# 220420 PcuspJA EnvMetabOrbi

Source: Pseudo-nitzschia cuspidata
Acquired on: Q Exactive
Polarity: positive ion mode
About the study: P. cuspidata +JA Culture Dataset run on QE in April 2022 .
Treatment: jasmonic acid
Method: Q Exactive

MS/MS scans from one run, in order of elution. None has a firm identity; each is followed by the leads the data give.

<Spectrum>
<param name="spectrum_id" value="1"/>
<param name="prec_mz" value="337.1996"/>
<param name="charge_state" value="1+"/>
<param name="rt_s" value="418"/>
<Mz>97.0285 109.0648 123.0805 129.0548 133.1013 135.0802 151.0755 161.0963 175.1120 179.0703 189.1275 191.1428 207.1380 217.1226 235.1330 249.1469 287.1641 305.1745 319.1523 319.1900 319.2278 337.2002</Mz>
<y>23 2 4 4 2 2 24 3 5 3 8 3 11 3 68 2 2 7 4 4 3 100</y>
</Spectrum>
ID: Ion C19H29O5+, likely [M+H]+ of C19H28O5; structure open.

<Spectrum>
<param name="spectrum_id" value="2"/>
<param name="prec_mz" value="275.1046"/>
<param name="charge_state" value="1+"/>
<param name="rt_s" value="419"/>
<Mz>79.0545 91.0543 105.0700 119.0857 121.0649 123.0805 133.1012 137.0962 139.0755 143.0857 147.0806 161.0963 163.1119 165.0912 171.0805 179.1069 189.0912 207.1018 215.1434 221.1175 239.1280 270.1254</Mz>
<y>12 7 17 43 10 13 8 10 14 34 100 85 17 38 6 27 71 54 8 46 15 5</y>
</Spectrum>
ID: Tentative composition C13H20ClO4+.

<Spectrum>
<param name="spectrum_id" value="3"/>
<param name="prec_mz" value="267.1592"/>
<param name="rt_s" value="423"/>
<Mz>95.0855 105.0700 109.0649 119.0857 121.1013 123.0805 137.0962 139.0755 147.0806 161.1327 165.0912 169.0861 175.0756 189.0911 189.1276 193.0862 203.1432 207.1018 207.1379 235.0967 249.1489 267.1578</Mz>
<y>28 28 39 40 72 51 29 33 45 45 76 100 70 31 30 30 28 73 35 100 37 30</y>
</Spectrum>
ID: Composition C15H23O4+; not identified further.

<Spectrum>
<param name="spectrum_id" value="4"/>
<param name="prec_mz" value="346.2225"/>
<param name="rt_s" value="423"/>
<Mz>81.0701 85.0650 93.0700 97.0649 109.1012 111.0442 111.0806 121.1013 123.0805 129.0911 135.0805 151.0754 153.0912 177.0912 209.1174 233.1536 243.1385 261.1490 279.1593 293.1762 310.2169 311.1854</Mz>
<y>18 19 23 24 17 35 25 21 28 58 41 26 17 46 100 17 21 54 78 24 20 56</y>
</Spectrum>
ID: Ion C17H32NO6+, likely [M+NH4]+ of C17H28O6; structure open.

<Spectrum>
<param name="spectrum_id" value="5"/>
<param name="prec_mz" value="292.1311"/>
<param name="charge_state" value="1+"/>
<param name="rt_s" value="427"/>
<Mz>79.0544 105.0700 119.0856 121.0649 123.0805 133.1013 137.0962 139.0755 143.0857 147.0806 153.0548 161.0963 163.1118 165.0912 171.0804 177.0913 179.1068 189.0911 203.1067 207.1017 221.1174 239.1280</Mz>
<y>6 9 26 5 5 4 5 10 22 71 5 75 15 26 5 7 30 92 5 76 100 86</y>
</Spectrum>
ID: Formula candidates: C12H23NO5P+ 0.78. Small ions: 165.0912 C10H13O2+, 163.1118 C11H15O+, 143.0857 C11H11+, 139.0755 C8H11O2+, 119.0856 C9H11+.

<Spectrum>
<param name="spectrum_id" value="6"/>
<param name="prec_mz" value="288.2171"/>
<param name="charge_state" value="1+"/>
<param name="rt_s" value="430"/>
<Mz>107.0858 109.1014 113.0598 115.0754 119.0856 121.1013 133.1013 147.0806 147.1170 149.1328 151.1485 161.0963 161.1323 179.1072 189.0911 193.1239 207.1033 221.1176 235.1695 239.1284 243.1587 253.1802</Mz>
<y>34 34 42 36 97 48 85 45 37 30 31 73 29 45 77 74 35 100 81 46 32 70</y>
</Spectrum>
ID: Composition C15H30NO4+; not identified further.

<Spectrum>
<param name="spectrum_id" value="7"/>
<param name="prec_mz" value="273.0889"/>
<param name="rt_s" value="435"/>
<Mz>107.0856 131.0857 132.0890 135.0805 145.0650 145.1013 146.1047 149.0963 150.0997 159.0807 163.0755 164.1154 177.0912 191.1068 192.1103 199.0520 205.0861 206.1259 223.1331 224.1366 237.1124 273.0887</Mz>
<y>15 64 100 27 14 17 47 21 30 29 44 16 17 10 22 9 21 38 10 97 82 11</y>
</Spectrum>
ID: Tentative composition C13H18ClO4+. A better scan would help confirm this.

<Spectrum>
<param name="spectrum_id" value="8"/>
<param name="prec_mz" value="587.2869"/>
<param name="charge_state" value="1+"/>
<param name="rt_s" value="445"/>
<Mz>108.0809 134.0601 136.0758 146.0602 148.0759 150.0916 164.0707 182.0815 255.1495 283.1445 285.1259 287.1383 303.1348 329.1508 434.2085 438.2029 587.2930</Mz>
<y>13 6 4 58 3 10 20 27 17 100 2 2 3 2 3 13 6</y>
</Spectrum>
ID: Ion C33H39N4O6+, likely [M+H]+ of C33H38N4O6; structure open. Class: Tetrapyrroles and derivatives.
Possible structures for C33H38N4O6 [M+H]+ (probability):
C=CC1=C(C)C(Cc2[nH]c(C3CC(=O)c4c3[nH]c(Cc3[nH]c(C=O)c(C)c3CCO)c4C)c(CCC(=O)O)c2C)NC1=O, p=12%
something else, p=88%

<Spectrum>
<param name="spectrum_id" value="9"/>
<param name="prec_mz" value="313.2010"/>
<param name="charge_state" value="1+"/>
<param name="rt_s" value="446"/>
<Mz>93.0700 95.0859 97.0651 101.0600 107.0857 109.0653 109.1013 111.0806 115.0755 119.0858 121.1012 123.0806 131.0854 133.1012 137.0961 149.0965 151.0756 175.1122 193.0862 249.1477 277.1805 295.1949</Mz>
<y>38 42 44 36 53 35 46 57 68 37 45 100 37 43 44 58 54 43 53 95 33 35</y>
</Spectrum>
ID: Ion C17H29O5+, likely [M+H]+ of C17H28O5; structure open.
Possible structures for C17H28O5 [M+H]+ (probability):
Arteether, CCOC1OC2OC3(C)CCC4C(C)CCC(C1C)C24OO3, p=45%
Methynolide, CCC1OC(=O)C(C)C(O)C(C)CC(C)C(=O)C=CC1(C)O, p=19%
methyl 9-(2-methoxy-3,4-dimethyl-5-oxofuran-2-yl)nonanoate, COC(=O)CCCCCCCCC1(OC)OC(=O)C(C)=C1C, p=4%
CC=C(C)C=CCCCC1(OC)CC(C)C(CC(=O)O)OO1, p=4%
something else, p=28%

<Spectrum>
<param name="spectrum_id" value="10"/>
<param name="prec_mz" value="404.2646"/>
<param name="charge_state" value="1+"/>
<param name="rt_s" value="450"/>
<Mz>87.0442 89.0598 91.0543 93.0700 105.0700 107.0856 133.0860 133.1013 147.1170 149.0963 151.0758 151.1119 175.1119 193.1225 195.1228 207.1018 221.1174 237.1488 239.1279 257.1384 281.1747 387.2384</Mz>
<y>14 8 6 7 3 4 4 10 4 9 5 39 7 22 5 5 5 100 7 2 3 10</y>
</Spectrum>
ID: Ion C20H38NO7+, likely [M+NH4]+ of C20H34O7; structure open. Much of the strong signal is not assigned to this ion.

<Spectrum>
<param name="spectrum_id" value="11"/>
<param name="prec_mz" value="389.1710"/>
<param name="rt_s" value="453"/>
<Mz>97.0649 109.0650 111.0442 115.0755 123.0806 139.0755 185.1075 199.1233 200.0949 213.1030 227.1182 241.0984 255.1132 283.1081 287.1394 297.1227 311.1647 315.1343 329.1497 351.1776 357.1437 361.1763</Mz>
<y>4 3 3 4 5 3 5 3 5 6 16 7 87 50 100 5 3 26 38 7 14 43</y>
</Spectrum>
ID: Ion C20H25N2O6+, likely [M+H]+ of C20H24N2O6; structure open.

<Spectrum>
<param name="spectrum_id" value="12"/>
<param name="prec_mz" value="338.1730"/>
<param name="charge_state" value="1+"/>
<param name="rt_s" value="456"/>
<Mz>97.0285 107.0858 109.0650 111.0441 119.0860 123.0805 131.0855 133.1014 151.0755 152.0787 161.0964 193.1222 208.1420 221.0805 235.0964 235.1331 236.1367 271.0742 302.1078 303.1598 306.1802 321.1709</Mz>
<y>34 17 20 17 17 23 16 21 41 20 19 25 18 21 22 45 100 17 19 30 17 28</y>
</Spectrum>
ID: Small ions: 151.0755 C9H11O2+, 119.0860 C9H11+, 111.0441 C6H7O2+, 109.0650 C7H9O+, 97.0285 C5H5O2+.

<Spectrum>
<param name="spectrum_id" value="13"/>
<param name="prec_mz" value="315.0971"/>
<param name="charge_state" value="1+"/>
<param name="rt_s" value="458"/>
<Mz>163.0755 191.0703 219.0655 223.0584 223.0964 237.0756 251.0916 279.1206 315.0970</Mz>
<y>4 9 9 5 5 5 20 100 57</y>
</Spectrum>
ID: Tentative composition C13H21ClNaO5+. This ion alone may not settle the call.

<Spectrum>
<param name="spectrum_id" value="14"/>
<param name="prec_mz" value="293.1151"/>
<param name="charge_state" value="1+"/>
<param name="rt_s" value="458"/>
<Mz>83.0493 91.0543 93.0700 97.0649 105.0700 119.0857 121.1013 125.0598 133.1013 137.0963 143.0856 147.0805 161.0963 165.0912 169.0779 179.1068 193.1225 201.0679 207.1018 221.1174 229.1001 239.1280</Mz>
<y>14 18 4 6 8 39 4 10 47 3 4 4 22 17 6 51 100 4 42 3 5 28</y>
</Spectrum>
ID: Tentative composition C13H22ClO5+.

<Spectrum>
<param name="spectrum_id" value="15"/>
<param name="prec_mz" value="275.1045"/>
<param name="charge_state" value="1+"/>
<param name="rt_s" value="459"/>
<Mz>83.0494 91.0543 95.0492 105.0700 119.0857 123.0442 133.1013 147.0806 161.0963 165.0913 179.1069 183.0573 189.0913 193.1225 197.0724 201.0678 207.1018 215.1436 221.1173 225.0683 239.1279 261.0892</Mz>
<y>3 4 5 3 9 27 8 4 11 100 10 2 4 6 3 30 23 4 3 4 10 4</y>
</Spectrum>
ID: Ion C13H20ClO4+, likely [M+H]+ of C13H19ClO4; structure open.

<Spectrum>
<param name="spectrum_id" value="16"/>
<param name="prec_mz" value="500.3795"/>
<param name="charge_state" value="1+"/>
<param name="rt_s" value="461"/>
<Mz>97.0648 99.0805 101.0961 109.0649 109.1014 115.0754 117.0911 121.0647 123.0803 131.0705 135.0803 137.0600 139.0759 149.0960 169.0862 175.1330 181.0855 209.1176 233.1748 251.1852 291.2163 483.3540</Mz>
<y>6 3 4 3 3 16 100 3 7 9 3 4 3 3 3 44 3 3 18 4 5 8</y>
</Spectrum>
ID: Likely PPG (8), CC(O)COC(C)COC(C)COC(C)COC(C)COC(C)COC(C)COC(C)CO (C24H50O9, [M+NH4]+). Class: Organooxygen compounds.
Possible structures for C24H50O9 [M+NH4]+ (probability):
PPG (8), CC(O)COC(C)COC(C)COC(C)COC(C)COC(C)COC(C)COC(C)CO, p=74%
OCCCOCCCOCCCOCCCOCCCOCCCOCCCOCCCO, p=5%
CC(O)COC(C)COC(C)COC(C)COCC(C)OCC(C)OCC(C)OCC(C)O, p=4%
something else, p=17%

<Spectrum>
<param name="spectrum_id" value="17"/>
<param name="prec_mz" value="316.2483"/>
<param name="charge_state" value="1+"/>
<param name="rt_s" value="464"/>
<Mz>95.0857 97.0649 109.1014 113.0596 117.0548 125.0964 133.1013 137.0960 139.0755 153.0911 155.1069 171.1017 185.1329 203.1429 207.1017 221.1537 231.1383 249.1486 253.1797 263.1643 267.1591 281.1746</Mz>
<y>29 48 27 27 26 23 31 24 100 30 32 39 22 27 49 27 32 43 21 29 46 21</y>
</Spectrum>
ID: Ion C17H34NO4+, likely [M+NH4]+ of C17H30O4; structure open.

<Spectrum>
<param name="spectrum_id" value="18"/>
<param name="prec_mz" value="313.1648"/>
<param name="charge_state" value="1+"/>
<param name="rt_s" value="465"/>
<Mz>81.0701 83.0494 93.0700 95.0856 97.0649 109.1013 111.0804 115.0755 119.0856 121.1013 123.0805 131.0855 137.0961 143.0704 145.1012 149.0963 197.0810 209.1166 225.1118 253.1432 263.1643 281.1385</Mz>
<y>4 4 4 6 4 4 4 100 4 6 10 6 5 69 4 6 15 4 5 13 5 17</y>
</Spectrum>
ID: Ion C16H25O6+, likely [M+H]+ of C16H24O6; structure open.

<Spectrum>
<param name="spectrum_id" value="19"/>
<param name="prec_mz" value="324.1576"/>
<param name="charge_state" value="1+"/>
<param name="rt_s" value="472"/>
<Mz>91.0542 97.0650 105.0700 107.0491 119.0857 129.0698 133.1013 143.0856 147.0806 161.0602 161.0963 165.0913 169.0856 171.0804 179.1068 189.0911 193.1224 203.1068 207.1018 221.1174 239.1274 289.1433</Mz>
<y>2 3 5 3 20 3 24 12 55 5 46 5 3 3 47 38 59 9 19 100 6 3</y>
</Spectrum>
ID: Small ions: 143.0856 C11H11+, 119.0857 C9H11+, 105.0700 C8H9+.

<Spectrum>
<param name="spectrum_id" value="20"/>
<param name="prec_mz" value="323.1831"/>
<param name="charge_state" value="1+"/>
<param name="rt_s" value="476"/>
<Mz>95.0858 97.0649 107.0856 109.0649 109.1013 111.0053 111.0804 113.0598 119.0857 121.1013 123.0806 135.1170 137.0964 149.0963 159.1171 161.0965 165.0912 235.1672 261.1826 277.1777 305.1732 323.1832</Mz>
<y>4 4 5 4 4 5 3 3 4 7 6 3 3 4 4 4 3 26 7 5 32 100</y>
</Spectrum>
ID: Tentative composition C16H28NaO5+.

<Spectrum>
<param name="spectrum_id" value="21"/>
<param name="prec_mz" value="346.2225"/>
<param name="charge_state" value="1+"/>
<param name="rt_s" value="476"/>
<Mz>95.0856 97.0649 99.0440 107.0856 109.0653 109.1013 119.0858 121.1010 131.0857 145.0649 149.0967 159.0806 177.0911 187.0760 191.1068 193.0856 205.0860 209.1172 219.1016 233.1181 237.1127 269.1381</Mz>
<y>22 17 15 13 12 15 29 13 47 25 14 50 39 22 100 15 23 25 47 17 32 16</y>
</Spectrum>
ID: Probably not a sample metabolite as such: calcium adduct ion, CaC12H35N4O3Na+.

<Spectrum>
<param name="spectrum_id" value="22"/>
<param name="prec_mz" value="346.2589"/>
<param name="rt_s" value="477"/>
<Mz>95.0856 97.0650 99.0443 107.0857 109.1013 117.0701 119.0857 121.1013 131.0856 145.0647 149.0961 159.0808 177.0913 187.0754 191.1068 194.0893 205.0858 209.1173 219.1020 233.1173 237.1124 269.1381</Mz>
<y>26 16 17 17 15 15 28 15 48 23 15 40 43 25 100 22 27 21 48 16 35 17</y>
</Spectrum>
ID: Ion C18H36NO5+, likely [M+NH4]+ of C18H32O5; structure open. A better scan would help confirm this.
